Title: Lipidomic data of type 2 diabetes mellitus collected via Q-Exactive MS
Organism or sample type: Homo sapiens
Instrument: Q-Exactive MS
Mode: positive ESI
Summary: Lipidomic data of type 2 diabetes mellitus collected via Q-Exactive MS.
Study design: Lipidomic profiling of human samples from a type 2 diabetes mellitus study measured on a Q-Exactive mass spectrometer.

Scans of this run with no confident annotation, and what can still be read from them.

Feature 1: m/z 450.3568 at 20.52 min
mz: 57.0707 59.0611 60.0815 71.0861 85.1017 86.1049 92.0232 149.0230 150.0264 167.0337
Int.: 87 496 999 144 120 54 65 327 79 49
annotation: [C4H9+] - - [C5H11+] [C6H13+] - - [C8H5O3+] - [C8H7O4+]
Tentative composition C27H48NO4+. This ion alone may not settle the call. (p = 0.72)

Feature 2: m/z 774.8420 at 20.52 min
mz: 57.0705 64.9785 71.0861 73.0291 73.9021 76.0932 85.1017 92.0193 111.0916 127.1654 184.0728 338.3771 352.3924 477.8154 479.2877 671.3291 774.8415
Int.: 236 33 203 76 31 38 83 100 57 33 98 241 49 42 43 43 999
Small ions: 111.0916 C6H11N2+, 85.1017 C6H13+, 71.0861 C5H11+.

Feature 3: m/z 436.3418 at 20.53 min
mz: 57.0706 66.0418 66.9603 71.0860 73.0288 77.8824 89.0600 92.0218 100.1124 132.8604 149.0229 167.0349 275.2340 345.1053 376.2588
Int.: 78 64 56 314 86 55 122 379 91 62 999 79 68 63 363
annotation: [C4H9+] - - [C5H11+] [C3H5O2+] - - - - - [C8H5O3+] [C8H7O4+] - - -
Likely formula C26H42O4 ([M+NH4]+, ion C26H46NO4+). Likely class: Benzene and substituted derivatives. A better scan would help confirm this. (p = 0.85)
